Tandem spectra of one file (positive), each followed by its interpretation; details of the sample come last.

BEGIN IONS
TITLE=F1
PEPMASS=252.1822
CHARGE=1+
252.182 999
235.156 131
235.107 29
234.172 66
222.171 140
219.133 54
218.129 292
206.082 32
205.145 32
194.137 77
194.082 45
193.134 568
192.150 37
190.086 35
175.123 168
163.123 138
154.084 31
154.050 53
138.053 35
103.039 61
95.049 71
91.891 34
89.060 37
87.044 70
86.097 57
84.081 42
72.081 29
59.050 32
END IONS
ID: Tentative composition C12H22N5O+. Confidence 0.68. Retention 75 s.
Candidates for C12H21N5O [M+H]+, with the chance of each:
Arglecin, CC(C)Cc1ncc(CCCNC(=N)N)[nH]c1=O, p=0.26
CC(C)C1C(=O)C(CCCNC(=N)N)=NC=C1N, p=0.13
not listed, p=0.61
Peaks:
m/z 252.182 C12H22N5O+ (precursor)
m/z 235.156 C12H19N4O+ (NH3 lost)
m/z 234.172 C12H20N5+ (H2O lost)
m/z 222.171 C11H20N5+ (CH2O lost)
m/z 205.145 C11H17N4+ (CH5NO lost)
m/z 193.134 C11H17N2O+ (CH5N3 lost)
m/z 192.150 C11H18N3+ (CH4N2O lost)
m/z 175.123 C11H15N2+ (CH7N3O lost)
m/z 163.123 C10H15N2+ (C2H7N3O lost)
m/z 95.049 C6H7O+
m/z 86.097 C5H12N+
m/z 84.081 C5H10N+
m/z 72.081 C4H10N+
m/z 59.050 C3H7O+

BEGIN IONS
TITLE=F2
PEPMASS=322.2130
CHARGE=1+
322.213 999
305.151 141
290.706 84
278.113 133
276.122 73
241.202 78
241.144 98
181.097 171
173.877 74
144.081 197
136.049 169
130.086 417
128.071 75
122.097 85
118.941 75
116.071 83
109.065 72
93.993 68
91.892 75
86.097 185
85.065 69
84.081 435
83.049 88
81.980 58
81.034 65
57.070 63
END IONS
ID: Likely formula C17H27N3O3 ([M+H]+, ion C17H28N3O3+). Confidence 0.82. Retention 111 s.
Peaks:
m/z 322.213 C17H28N3O3+ (precursor)
m/z 181.097 C9H13N2O2+
m/z 144.081 C10H10N+
m/z 130.086 C6H12NO2+
m/z 128.071 C6H10NO2+
m/z 122.097 C8H12N+
m/z 116.071 C5H10NO2+
m/z 109.065 C7H9O+
m/z 93.993 C4NO2+
m/z 86.097 C5H12N+
m/z 85.065 C5H9O+
m/z 84.081 C5H10N+
m/z 83.049 C5H7O+
m/z 81.034 C5H5O+
m/z 57.070 C4H9+

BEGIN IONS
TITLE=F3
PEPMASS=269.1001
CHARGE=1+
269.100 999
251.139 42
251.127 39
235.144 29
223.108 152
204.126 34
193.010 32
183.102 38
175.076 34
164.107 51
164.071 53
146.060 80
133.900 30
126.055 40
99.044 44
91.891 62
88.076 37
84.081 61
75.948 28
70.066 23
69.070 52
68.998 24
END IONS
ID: Low-mass fragments fit 164.107 C10H14NO+, 126.055 C6H8NO2+, 99.044 C5H7O2+, 88.076 C4H10NO+, 84.081 C5H10N+, 70.066 C4H8N+, 69.070 C5H9+. Retention 110 s.

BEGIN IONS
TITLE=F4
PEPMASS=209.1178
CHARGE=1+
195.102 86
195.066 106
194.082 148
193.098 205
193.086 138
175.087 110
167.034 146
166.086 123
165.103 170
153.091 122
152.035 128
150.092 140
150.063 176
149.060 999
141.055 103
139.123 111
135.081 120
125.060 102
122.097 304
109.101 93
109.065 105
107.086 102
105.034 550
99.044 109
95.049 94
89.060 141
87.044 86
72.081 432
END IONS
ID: Likely formula C12H16O3 ([M+H]+, ion C12H17O3+). Confidence 0.80. Retention 98 s.
Candidates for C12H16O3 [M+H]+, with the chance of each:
2-propan-2-yloxyethyl benzoate, CC(C)OCCOC(=O)c1ccccc1, p=0.14
not listed, p=0.86
Peaks:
m/z 195.102 C11H15O3+ (CH2 lost)
m/z 193.086 C11H13O3+ (CH4 lost)
m/z 153.091 C9H13O2+ (C3H4O lost)
m/z 149.060 C9H9O2+ (C3H8O lost)
m/z 141.055 C7H9O3+ (C5H8 lost)
m/z 135.081 C9H11O+ (C3H6O2 lost)
m/z 125.060 C7H9O2+ (C5H8O lost)
m/z 109.101 C8H13+
m/z 109.065 C7H9O+
m/z 107.086 C8H11+
m/z 105.034 C7H5O+
m/z 99.044 C5H7O2+
m/z 95.049 C6H7O+
m/z 87.044 C4H7O2+

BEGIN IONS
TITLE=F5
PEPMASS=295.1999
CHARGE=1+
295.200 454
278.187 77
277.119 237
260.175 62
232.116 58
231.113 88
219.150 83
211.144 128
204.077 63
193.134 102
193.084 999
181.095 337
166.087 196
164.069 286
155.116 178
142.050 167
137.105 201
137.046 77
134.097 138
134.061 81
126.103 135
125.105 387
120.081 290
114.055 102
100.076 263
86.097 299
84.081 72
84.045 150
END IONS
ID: Likely formula C14H28N2O3 ([M+Na]+, ion C14H28N2NaO3+). This ion alone may not settle the call. Confidence 0.83. Retention 78 s.
Peaks:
m/z 295.200 C14H28N2NaO3+ (precursor)
m/z 211.144 C11H19N2O2+ (C3H9NaO lost)
m/z 193.134 C11H17N2O+
m/z 193.084 C9H14NaO3+
m/z 181.095 C7H14N2NaO2+
m/z 164.069 C7H11NNaO2+
m/z 155.116 C6H16N2NaO+
m/z 142.050 C6H8NO3+
m/z 137.105 C6H14N2Na+
m/z 134.097 C9H12N+
m/z 134.061 C8H8NO+
m/z 125.105 C5H14N2Na+
m/z 120.081 C8H10N+
m/z 114.055 C5H8NO2+
m/z 100.076 C5H10NO+
m/z 86.097 C5H12N+
m/z 84.081 C5H10N+
m/z 84.045 C4H6NO+

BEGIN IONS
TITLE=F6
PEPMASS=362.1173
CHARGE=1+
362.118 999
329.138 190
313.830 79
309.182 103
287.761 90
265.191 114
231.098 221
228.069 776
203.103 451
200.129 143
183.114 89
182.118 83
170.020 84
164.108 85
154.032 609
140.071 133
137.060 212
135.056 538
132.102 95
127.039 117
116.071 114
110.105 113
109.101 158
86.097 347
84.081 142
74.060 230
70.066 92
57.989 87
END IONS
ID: Likely formula C17H19N3O4S ([M+H]+, ion C17H20N3O4S+). Confidence 0.77. Retention 78 s.
Candidates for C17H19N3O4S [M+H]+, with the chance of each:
Cc1c(OCCCO)ccnc1CS(=O)c1nc2cccc(O)c2[nH]1 (in silico), p=0.05
OCCCOc1ccnc(CSc2nc3c(O)cccc3[nH]2)c1CO (in silico), p=0.05
Cc1c(OCCCO)ccnc1CS(=O)c1nc2ccc(O)cc2[nH]1 (in silico), p=0.04
not listed, p=0.86
Peaks:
m/z 362.118 C17H20N3O4S+ (precursor)
m/z 329.138 C17H19N3O4+•
m/z 228.069 C10H14NO3S+
m/z 203.103 C8H15N2O4+
m/z 182.118 C10H16NO2+
m/z 170.020 C5H4N3O4+
m/z 164.108 C10H14NO+
m/z 154.032 C7H8NOS+
m/z 140.071 C7H10NO2+
m/z 137.060 C8H9O2+
m/z 135.056 C7H7N2O+
m/z 132.102 C6H14NO2+
m/z 127.039 C6H7O3+
m/z 116.071 C5H10NO2+
m/z 109.101 C8H13+
m/z 86.097 C5H12N+
m/z 84.081 C5H10N+
m/z 74.060 C3H8NO+
m/z 70.066 C4H8N+

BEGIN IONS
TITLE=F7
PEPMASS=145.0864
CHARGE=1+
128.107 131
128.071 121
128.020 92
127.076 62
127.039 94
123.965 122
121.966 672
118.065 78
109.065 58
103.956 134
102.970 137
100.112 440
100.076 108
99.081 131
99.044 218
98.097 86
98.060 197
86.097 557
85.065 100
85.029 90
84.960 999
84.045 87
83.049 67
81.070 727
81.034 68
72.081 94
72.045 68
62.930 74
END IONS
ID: Precursor loses CH2O2 to 99.081, C2H6O to 99.044, C2H4O2 to 85.065, CH2O2 + H2O to 81.070. Low-mass fragments fit 127.076 C7H11O2+, 100.076 C5H10NO+, 99.081 C6H11O+, 99.044 C5H7O2+, 98.060 C5H8NO+, 85.065 C5H9O+, 85.029 C4H5O2+, 84.045 C4H6NO+, 83.049 C5H7O+, 81.070 C6H9+, 72.081 C4H10N+, 72.045 C3H6NO+. Retention 107 s.

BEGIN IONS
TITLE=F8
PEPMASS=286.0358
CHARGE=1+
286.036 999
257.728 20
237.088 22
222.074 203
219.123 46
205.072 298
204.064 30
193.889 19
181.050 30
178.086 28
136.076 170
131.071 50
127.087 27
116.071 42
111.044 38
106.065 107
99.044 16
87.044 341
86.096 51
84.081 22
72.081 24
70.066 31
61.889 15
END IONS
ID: Low-mass fragments fit 84.081 C5H10N+, 72.081 C4H10N+, 70.066 C4H8N+. Formula candidates: C9H13NNaO6S+ 0.23. Retention 90 s.

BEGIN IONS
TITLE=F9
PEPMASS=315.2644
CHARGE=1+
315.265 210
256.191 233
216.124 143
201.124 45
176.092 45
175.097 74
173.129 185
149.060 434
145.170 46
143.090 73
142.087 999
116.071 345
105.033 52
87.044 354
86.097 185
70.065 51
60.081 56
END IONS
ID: Tentative composition C17H35N2O3+. Confidence 0.58. Retention 103 s.
Peaks:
m/z 315.265 C17H35N2O3+ (precursor)
m/z 256.191 C14H26NO3+ (C3H9N lost)
m/z 201.124 C9H17N2O3+
m/z 173.129 C8H17N2O2+
m/z 149.060 C9H9O2+
m/z 145.170 C8H21N2+
m/z 142.087 C7H12NO2+
m/z 116.071 C5H10NO2+
m/z 105.033 C7H5O+
m/z 87.044 C4H7O2+
m/z 86.097 C5H12N+
m/z 70.065 C4H8N+
m/z 60.081 C3H10N+

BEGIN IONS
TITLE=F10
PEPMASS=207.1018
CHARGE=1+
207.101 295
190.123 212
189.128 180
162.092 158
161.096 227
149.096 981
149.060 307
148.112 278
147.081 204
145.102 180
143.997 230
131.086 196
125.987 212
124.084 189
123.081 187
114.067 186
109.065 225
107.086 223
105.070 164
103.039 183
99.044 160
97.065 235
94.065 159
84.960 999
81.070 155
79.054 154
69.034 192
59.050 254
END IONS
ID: Ion formula C12H15O3+; adduct and structure open. Confidence 0.93. Retention 111 s.
Peaks:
m/z 207.101 C12H15O3+ (precursor)
m/z 161.096 C11H13O+ (CH2O2 lost)
m/z 149.096 C10H13O+ (C2H2O2 lost)
m/z 149.060 C9H9O2+ (C3H6O lost)
m/z 147.081 C10H11O+ (C2H4O2 lost)
m/z 145.102 C11H13+ (CH2O3 lost)
m/z 131.086 C10H11+ (C2H4O3 lost)
m/z 123.081 C8H11O+ (C4H4O2 lost)
m/z 109.065 C7H9O+ (C5H6O2 lost)
m/z 107.086 C8H11+
m/z 105.070 C8H9+
m/z 103.039 C4H7O3+
m/z 99.044 C5H7O2+
m/z 97.065 C6H9O+
m/z 81.070 C6H9+
m/z 79.054 C6H7+
m/z 69.034 C4H5O+
m/z 59.050 C3H7O+

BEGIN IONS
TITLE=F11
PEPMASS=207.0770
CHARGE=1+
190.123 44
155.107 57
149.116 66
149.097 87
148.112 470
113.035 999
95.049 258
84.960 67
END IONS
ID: Tentative composition C10H11N2O3+. Confidence 0.59. Retention 78 s.
Peaks:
m/z 113.035 C4H5N2O2+ (C6H6O lost)
m/z 95.049 C6H7O+

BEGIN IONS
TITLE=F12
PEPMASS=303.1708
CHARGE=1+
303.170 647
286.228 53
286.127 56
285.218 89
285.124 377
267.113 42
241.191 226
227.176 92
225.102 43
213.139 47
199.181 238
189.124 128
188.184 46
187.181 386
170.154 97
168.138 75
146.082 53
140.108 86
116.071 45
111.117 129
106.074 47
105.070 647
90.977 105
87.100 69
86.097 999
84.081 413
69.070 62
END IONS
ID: Low-mass fragments fit 170.154 C10H20NO+, 168.138 C10H18NO+, 146.082 C6H12NO3+, 140.108 C8H14NO+, 111.117 C8H15+, 105.070 C8H9+, 86.097 C5H12N+, 84.081 C5H10N+, 69.070 C5H9+. Formula candidates: C17H23N2O3+ 0.26. Retention 79 s.

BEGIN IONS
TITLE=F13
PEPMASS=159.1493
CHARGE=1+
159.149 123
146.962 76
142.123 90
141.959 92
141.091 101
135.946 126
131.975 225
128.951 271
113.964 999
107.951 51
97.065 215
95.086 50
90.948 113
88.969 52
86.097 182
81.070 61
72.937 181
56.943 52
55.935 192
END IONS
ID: Ion formula C8H19N2O+; adduct and structure open. May be an in-source fragment. Much of the strong signal is not assigned to this ion. Retention 87 s.

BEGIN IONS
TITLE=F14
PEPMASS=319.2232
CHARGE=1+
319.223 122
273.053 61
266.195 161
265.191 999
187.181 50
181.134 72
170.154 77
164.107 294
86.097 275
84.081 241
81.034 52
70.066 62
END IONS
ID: Precursor loses 3 H2O to 265.191. Low-mass fragments fit 170.154 C10H20NO+, 86.097 C5H12N+, 84.081 C5H10N+, 81.034 C5H5O+, 70.066 C4H8N+. Formula candidates: C15H31N2O5+ 0.50. Retention 72 s.

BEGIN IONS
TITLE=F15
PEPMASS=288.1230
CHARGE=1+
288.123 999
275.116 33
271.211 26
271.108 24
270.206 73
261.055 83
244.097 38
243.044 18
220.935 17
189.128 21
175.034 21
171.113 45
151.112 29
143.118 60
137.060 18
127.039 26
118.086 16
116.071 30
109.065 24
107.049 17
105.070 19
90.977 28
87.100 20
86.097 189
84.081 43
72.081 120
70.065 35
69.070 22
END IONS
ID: Tentative composition C16H18NO4+. This spectrum alone may not be enough to confirm it. Confidence 0.61. Retention 70 s.
Peaks:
m/z 288.123 C16H18NO4+ (precursor)
m/z 275.116 C15H17NO4+•
m/z 244.097 C14H14NO3+ (C2H4O lost)
m/z 189.128 C13H17O+ (C3HNO3 lost)
m/z 151.112 C10H15O+
m/z 137.060 C8H9O2+
m/z 127.039 C6H7O3+
m/z 118.086 C5H12NO2+
m/z 116.071 C5H10NO2+
m/z 109.065 C7H9O+
m/z 107.049 C7H7O+
m/z 105.070 C8H9+
m/z 86.097 C5H12N+
m/z 84.081 C5H10N+
m/z 72.081 C4H10N+
m/z 70.065 C4H8N+
m/z 69.070 C5H9+

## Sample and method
Organism or sample type: Homo sapiens
Instrument: Q Exactive
Study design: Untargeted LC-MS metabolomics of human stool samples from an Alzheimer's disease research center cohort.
Material: stool
Title: U19 Stanford ADRC Samples
